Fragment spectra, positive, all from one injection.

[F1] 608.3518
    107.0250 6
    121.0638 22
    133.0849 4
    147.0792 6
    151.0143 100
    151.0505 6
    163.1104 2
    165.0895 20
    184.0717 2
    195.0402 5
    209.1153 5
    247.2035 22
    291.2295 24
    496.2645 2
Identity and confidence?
Low-mass fragments fit 121.0638 C8H9O+. Formula candidates: C29H55NO10P+ (score 0.43, explains 100%). RT = 17.3 min

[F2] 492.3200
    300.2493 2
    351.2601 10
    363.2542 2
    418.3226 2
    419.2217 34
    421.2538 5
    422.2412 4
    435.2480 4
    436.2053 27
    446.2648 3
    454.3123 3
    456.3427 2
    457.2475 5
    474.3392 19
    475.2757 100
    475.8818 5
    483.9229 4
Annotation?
Ion formula probably C28H47NO4P+. A better scan would help confirm this. Some main peaks are unassigned, so the spectrum may be mixed. RT = 17.6 min

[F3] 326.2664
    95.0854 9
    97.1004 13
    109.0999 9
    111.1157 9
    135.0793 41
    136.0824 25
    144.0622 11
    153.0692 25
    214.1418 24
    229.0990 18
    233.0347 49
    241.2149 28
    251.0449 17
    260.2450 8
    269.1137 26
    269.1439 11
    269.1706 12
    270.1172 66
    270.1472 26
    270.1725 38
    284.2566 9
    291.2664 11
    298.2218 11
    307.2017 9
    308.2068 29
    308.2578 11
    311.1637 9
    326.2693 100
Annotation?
Mass differences fit C2H2O to 284.2566. Low-mass fragments fit 111.1157 C8H15+, 109.0999 C8H13+, 97.1004 C7H13+, 95.0854 C7H11+. RT = 17.0 min

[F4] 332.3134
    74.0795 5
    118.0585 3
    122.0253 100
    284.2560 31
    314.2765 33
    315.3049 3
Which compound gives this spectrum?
Ion formula probably C19H42NO3+. A better scan would help confirm this. RT = 17.3 min

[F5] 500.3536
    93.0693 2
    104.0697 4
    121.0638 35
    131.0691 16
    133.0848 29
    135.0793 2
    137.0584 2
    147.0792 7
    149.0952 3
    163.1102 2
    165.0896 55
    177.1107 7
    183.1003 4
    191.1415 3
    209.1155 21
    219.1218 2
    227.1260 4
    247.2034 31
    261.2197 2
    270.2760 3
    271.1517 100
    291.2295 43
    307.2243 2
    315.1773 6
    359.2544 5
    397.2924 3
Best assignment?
Tentatively CCCCCCCCCc1ccc(OCCOCCOCCOCCOCCC(=O)OC)cc1 or a related isomer (C27H46O7, [M+NH4]+). RT = 17.2 min.
Candidates for C27H46O7 [M+NH4]+, with the chance of each: CCCCCCCCCc1ccc(OCCOCCOCCOCCOCCC(=O)OC)cc1: 0.41; CCCCCCCCCc1ccc(OCCOCCOCCOCCOCCCC(=O)O)cc1: 0.04; none of these: 0.55
Peaks: m/z 121.0638 C8H9O+; m/z 131.0691 C6H11O3+; m/z 147.0792 C10H11O+; m/z 165.0896 C10H13O2+; m/z 183.1003 C10H15O3+; m/z 209.1155 C12H17O3+; m/z 227.1260 C12H19O4+; m/z 247.2034 C17H27O+; m/z 271.1517 C14H23O5+; m/z 291.2295 C19H31O2+; m/z 315.1773 C16H27O6+

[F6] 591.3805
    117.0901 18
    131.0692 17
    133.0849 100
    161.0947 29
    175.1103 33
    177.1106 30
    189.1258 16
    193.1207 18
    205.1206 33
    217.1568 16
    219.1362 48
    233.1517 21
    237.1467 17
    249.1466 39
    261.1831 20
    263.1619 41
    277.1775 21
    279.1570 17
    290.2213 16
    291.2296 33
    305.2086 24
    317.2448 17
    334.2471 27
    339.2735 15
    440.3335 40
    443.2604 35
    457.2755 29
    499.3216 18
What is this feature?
Formula candidates: C29H55N2O10+ (score 0.51, explains 100%); C32H56NaO8+ (score 0.09, explains 94%). If right, neutral C29H51NO10, [M+NH4]+. Assuming C29H55N2O10+: main product ions: 499.3216 C27H47O8+, 457.2755 C24H41O8+, 443.2604 C23H39O8+, 440.3335 C25H46NO5+, 317.2448 C21H33O2+, 305.2086 C19H29O3+, 291.2296 C19H31O2+, 279.1570 C16H23O4+, 277.1775 C17H25O3+, 263.1619 C16H23O3+, 261.1831 C17H25O2+, 249.1466 C15H21O3+, 237.1467 C14H21O3+, 233.1517 C15H21O2+, 219.1362 C14H19O2+, 217.1568 C15H21O+, 205.1206 C13H17O2+, 193.1207 C12H17O2+, 189.1258 C13H17O+, 177.1106 C8H17O4+, 175.1103 C12H15O+, 161.0947 C11H13O+, 133.0849 C6H13O3+, 131.0692 C6H11O3+, 117.0901 C6H13O2+. RT = 17.5 min

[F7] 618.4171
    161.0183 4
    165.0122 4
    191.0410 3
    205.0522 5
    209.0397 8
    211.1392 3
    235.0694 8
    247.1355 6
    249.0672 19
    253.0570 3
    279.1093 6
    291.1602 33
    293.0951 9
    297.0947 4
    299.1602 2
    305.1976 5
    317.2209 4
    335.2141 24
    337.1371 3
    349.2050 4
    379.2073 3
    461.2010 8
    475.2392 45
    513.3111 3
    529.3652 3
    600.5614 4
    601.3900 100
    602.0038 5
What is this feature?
Ion formula probably C32H60NO10+. A better scan would help confirm this. RT = 17.2 min.
Peaks: m/z 291.1602 C20H21NO+•; m/z 601.3900 C32H57O10+ loss of NH3

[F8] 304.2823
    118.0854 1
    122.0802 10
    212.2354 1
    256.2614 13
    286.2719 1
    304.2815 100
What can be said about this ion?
Tentatively N,N-bis(2-hydroxyethyl)tridecan-1-amine oxide, CCCCCCCCCCCCC[N+]([O-])(CCO)CCO or a related isomer (C17H37NO3, [M+H]+). Class: Organonitrogen compounds. RT = 17.0 min.
Candidates for C17H37NO3 [M+H]+, with the chance of each: N,N-bis(2-hydroxyethyl)tridecan-1-amine oxide, CCCCCCCCCCCCC[N+]([O-])(CCO)CCO: 0.39; none of these: 0.61
Peaks: m/z 118.0854 C5H12NO2+; m/z 122.0802 C4H12NO3+; m/z 212.2354 C14H30N+ loss of C3H8O3; m/z 256.2614 C16H34NO+ loss of CH4O2; m/z 286.2719 C17H36NO2+ loss of H2O; m/z 304.2815 precursor

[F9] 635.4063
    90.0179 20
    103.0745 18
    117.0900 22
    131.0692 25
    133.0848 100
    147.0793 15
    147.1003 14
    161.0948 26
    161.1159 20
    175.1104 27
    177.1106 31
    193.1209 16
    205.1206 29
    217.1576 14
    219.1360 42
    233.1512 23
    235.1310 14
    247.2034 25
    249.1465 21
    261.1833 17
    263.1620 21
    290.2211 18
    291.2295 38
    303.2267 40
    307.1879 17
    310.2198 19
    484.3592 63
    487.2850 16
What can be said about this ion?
Low-mass fragments fit 161.1159 C8H17O3+, 147.1003 C7H15O3+, 133.0848 C6H13O3+, 131.0692 C6H11O3+, 117.0900 C6H13O2+, 103.0745 C5H11O2+. Formula candidates: C31H59N2O11+ (score 0.33, explains 100%). RT = 17.1 min

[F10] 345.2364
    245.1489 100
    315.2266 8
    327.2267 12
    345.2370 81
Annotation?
Mass differences fit H2O to 327.2267. Formula candidates: C20H34NaO3+ (score 0.48, explains 81%). RT = 17.5 min

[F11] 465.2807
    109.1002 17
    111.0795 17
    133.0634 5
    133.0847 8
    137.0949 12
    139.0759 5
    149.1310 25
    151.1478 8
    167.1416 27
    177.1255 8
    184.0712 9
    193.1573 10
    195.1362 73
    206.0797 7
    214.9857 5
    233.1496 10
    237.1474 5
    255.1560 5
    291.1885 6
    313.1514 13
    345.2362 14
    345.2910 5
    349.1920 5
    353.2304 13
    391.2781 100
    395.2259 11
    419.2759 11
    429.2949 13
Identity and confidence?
Mass differences fit CH2O2 to 419.2759. Low-mass fragments fit 167.1416 C11H19O+, 149.1310 C11H17+, 137.0949 C9H13O+, 133.0847 C6H13O3+, 111.0795 C7H11O+, 109.1002 C8H13+. RT = 17.2 min

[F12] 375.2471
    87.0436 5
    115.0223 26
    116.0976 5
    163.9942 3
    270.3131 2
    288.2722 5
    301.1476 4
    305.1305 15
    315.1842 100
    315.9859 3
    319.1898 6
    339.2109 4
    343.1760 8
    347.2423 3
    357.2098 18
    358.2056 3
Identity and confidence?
Ion formula probably C21H36NaO4+. This ion alone may not settle the call. Some main peaks are unassigned, so the spectrum may be mixed. RT = 17.0 min

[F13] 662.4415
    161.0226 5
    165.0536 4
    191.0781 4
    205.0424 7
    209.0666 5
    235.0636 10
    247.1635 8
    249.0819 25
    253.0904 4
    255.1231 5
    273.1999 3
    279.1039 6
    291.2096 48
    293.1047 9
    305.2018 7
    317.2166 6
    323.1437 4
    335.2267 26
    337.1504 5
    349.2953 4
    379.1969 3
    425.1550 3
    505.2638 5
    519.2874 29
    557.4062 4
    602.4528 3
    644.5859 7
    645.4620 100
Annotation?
The ion is C34H64NO11+. A better scan would help confirm this. Some main peaks are unassigned, so the spectrum may be mixed. RT = 16.9 min

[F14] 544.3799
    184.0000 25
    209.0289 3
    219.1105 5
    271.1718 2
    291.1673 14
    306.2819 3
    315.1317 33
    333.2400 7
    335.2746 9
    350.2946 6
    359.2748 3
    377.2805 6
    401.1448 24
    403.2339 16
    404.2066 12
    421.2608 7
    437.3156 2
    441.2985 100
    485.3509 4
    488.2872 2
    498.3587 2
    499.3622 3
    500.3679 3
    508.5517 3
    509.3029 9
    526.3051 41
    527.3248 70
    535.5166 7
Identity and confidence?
Ion formula probably C29H54NO8+. A better scan would help confirm this. RT = 16.9 min

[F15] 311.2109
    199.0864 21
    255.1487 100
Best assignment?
C18H32O2P+; most likely C18H31O2P as [M+H]+. No structure assigned. RT = 17.3 min.
Candidates for C18H31O2P [M+H]+, with the chance of each: CC(C)(C)c1cc(C(C)(C)C)c(OPO)c(C(C)(C)C)c1 (in silico): 0.15; none of these: 0.85
Peaks: m/z 199.0864 C10H16O2P+; m/z 255.1487 C14H24O2P+ loss of C4H8

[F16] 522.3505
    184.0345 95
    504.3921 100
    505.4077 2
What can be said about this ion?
Ion formula probably C26H53NO7P+. RT = 17.4 min

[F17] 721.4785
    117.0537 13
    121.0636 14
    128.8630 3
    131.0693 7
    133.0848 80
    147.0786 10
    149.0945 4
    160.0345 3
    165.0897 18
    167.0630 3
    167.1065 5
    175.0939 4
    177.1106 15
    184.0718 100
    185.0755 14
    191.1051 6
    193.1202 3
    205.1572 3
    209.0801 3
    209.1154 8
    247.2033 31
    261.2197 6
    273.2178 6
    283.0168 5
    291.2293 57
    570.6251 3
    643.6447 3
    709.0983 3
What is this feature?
Low-mass fragments fit 133.0848 C6H13O3+, 131.0693 C6H11O3+, 121.0636 C8H9O+, 117.0537 C5H9O3+. RT = 17.5 min

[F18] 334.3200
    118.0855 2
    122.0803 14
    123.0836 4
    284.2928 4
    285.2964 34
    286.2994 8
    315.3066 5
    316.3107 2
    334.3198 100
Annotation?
Low-mass fragments fit 122.0803 C4H12NO3+, 118.0855 C5H12NO2+. RT = 17.4 min

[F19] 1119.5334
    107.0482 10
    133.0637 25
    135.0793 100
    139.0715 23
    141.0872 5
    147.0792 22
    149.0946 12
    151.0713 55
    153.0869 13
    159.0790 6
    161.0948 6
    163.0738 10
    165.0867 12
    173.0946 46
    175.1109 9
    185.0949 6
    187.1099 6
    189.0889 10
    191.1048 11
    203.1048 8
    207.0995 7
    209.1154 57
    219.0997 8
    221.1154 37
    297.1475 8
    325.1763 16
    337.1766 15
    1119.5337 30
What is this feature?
Low-mass fragments fit 135.0793 C9H11O+, 107.0482 C7H7O+. RT = 17.4 min

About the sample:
Organism or sample type: Homo sapiens
Acquired on: LTQ Orbitrap Velos
Preparation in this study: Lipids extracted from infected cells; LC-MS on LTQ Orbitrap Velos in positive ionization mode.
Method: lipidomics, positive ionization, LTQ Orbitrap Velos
Treatment: mock infection
Dose: MOI 5
Material: cells
Time: 24 h post-infection
Strain: 2B4
Data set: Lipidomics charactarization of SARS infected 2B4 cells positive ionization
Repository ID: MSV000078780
